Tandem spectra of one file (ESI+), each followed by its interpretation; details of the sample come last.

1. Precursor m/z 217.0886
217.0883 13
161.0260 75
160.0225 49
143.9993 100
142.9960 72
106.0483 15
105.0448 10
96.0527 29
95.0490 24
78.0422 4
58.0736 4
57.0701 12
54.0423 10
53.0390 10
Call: Probably not a sample metabolite as such: magnesium adduct ion, MgC4H16N3O4Na+. Estimated probability 0.55. Retention time: 11.9 min. CE 30.

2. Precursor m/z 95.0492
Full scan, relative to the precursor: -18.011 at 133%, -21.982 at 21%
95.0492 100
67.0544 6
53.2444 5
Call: [M+H]+ of C6H6O; best candidate, uncertain: Phenol, Oc1ccccc1. This scan alone may not settle the call. Estimated probability 0.64. Retention time: 11.9 min. CE 30.
Fragment ions: 67.0544 C5H7+ (loss of CO); 95.0492 C6H7O+ precursor
Structure candidates for C6H6O [M+H]+, most likely first: 64% Phenol, Oc1ccccc1; 3% bicyclo[2.2.0]hex-5-en-2-one, O=C1CC2C=CC12; 33% something else

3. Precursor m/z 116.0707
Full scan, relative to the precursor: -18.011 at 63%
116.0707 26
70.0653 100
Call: [M+H]+ of C5H9NO2: Proline, O=C(O)C1CCCN1. Class: Carboxylic acids and derivatives. This scan alone may not settle the call. Estimated probability 0.90. Retention time: 11.9 min. CE 30.
Fragment ions: 70.0653 C4H8N+ pyrrolinium (proline/pyrrolidine immonium); 116.0707 C5H10NO2+ precursor
Structure candidates for C5H9NO2 [M+H]+, most likely first: 90% Proline, O=C(O)C1CCCN1; 10% something else

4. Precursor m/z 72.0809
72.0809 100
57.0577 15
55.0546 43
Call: Ion formula C4H10N+; adduct and structure open. Possibly formed in the source. Estimated probability 1.00. Retention time: 12.0 min. CE 30.
Fragment ions: 55.0546 C4H7+ (loss of NH3); 72.0809 C4H10N+ precursor

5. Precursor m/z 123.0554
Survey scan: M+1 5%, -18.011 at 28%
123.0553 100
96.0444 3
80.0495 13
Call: [M+H]+ of C6H6N2O: Nicotinamide, NC(=O)c1cccnc1. Class: Pyridines and derivatives. Estimated probability 0.91. Retention time: 12.0 min. CE 30.
Fragment ions: 80.0495 C5H6N+ (loss of HNCO); 96.0444 C5H6NO+ (loss of HCN); 123.0553 C6H7N2O+ precursor
Structure candidates for C6H6N2O [M+H]+, most likely first: 91% Nicotinamide, NC(=O)c1cccnc1; 9% something else

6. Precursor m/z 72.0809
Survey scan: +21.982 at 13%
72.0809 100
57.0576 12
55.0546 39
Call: Ion formula C4H10N+; adduct and structure open. Possibly formed in the source. Estimated probability 1.00. Retention time: 12.0 min. CE 30.
Fragment ions: 55.0546 C4H7+ (loss of NH3); 72.0809 C4H10N+ precursor

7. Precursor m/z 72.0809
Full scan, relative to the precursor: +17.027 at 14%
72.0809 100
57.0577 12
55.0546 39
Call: Ion formula C4H10N+; adduct and structure open. Possibly formed in the source. Estimated probability 1.00. Retention time: 12.1 min. CE 30.
Fragment ions: 55.0546 C4H7+ (loss of NH3); 72.0809 C4H10N+ precursor

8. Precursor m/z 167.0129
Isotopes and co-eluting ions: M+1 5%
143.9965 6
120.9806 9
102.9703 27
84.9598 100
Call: Reads as inorganic or metal-containing ion. Estimated probability 0.80. Retention time: 12.1 min. CE 30.

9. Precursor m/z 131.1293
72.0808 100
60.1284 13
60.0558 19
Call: [M+H]+ of C5H14N4; probably Agmatine, N=C(N)NCCCCN or a near isomer. Class: Organonitrogen compounds. Estimated probability 0.85. Retention time: 12.1 min. CE 30.
Fragment ions: 72.0808 C4H10N+ (loss of CH5N3)
Structure candidates for C5H14N4 [M+H]+, most likely first: 46% Agmatine, N=C(N)NCCCCN; 54% something else

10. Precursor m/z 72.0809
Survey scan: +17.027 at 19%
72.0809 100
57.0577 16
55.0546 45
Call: Ion formula C4H10N+; adduct and structure open. Possibly formed in the source. Estimated probability 1.00. Retention time: 12.1 min. CE 30.
Fragment ions: 55.0546 C4H7+ (loss of NH3); 72.0809 C4H10N+ precursor

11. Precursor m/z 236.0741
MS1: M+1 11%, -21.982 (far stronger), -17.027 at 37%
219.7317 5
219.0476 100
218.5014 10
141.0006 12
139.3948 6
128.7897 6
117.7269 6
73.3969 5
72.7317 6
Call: [M+NH4]+ of C12H10O2S: Diphenylsulfone, O=S(=O)(c1ccccc1)c1ccccc1. Class: Benzene and substituted derivatives. Estimated probability 0.95. Retention time: 12.2 min. CE 30.
Fragment ions: 141.0006 C6H5O2S+ (piece *S(=O)(=O)c1ccccc1); 219.0476 C12H11O2S+ (loss of NH3)
Structure candidates for C12H10O2S [M+NH4]+, most likely first: 95% Diphenylsulfone, O=S(=O)(c1ccccc1)c1ccccc1; 5% something else

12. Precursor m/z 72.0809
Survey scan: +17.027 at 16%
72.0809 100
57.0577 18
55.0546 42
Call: Ion formula probably C4H10N+. Possibly formed in the source. Estimated probability 0.87. Retention time: 12.2 min. CE 30.
Fragment ions: 55.0546 C4H7+ (loss of NH3); 72.0809 C4H10N+ precursor

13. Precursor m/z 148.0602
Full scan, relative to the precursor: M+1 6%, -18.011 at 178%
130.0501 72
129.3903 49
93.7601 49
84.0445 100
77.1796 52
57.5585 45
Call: Ion formula C5H10NO4+; adduct and structure open. This scan alone may not settle the call. Much of the strong signal is not assigned to this ion. Retention time: 12.2 min. CE 30.

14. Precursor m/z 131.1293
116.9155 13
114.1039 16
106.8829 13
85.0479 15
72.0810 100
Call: [M+H]+ of C5H14N4, probably Agmatine, N=C(N)NCCCCN. Class: Organonitrogen compounds. This scan alone may not settle the call. Estimated probability 0.84. Retention time: 12.2 min. CE 30.
Fragment ions: 72.0810 C4H10N+ (piece *CCCCN)
Structure candidates for C5H14N4 [M+H]+, most likely first: 84% Agmatine, N=C(N)NCCCCN; 16% something else

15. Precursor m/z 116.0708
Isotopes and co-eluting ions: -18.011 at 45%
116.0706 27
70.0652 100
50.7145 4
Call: [M+H]+ of C5H9NO2, probably Proline, O=C(O)C1CCCN1. Class: Carboxylic acids and derivatives. This scan alone may not settle the call. Estimated probability 0.84. Retention time: 12.2 min. CE 30.
Fragment ions: 70.0652 C4H8N+ pyrrolinium (proline/pyrrolidine immonium); 116.0706 C5H10NO2+ precursor
Structure candidates for C5H9NO2 [M+H]+, most likely first: 84% Proline, O=C(O)C1CCCN1; 16% something else

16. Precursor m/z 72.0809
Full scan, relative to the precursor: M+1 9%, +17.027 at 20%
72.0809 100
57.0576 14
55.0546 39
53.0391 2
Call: Ion formula C4H10N+; adduct and structure open. Possibly formed in the source. Estimated probability 1.00. Retention time: 12.3 min. CE 30.
Fragment ions: 55.0546 C4H7+ (loss of NH3); 72.0809 C4H10N+ precursor

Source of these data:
Organism: Arabidopsis thaliana
Acquired on: Thermo Q Exactive HF hybrid Orbitrap
Method: HILIC amide, positive mode
Material: plant tissue
Project: Arabidopsis Nit1 knockout metabolomics
